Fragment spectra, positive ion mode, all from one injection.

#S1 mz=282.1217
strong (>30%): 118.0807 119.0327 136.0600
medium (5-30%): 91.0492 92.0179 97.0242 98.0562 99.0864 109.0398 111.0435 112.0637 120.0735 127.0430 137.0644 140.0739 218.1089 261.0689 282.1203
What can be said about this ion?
Ion C11H16N5O4+, likely [M+H]+ of C11H15N5O4; structure open. Estimated probability 0.84. Retention time: 3.1 min.
Annotated peaks: m/z 282.1203 C11H16N5O4+ precursor; m/z 136.0600 C4H10NO4+; m/z 111.0435 C6H7O2+; m/z 109.0398 C5H5N2O+; m/z 91.0492 C2H7N2O2+

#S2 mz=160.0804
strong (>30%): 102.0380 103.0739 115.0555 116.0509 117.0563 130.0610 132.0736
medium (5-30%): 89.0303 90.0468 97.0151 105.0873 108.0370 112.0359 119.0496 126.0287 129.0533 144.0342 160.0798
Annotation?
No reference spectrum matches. No confident formula. Retention time: 3.2 min.

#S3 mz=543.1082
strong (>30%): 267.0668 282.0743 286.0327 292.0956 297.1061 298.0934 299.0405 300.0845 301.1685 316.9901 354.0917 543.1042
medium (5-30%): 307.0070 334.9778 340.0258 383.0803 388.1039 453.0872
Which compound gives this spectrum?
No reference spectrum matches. Candidate ion formulas, none certain: C17H27N4O12S2+ (96% of fragment height). Losses from the precursor: C8H13NO5 to 340.0258. Retention time: 3.4 min.

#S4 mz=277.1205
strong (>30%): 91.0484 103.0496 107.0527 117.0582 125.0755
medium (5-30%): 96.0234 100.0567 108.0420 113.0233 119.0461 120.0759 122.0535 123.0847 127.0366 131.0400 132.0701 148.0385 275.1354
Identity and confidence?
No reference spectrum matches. No confident formula. Fragments with one fitting formula: 113.0233 C5H5O3+, 103.0496 C3H7N2O2+. Retention time: 4.2 min.

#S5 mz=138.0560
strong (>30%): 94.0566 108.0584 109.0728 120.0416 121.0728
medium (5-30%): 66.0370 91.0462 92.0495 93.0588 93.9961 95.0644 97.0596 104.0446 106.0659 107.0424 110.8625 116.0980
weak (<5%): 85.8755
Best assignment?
Composition C7H8NO2+; not identified further. Much of the strong signal is not assigned to this ion. Retention time: 4.4 min.

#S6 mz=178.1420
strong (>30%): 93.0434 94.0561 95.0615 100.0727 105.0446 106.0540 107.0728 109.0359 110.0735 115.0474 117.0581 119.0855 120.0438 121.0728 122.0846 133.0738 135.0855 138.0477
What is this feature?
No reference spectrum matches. No confident formula. Retention time: 4.5 min.

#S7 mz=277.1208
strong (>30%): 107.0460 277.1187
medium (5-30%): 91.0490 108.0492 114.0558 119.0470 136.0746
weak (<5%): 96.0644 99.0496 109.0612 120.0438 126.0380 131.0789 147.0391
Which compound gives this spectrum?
Ion formula probably C14H17N2O4+. A better scan would help confirm this. Estimated probability 0.69. Retention time: 4.5 min.
Annotated peaks: m/z 277.1187 C14H17N2O4+ precursor; m/z 147.0391 C4H7N2O4+; m/z 136.0746 C8H10NO+; m/z 114.0558 C5H8NO2+; m/z 107.0460 C2H7N2O3+

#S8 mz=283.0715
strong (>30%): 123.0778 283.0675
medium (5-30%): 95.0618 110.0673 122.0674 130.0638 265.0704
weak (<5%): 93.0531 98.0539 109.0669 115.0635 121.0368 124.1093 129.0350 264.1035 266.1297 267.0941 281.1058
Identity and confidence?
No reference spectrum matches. No confident formula. Retention time: 4.7 min.

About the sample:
Organism or sample type: Bacillus velezensis
Acquired on: micrOTOF-Q II
Preparation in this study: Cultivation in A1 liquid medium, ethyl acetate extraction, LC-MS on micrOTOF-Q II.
Medium: A1 liquid medium
Material: culture extract
Extract: ethyl acetate
Project: Dataset Creation from GNPS Molcular Networking - LOTE03
Repository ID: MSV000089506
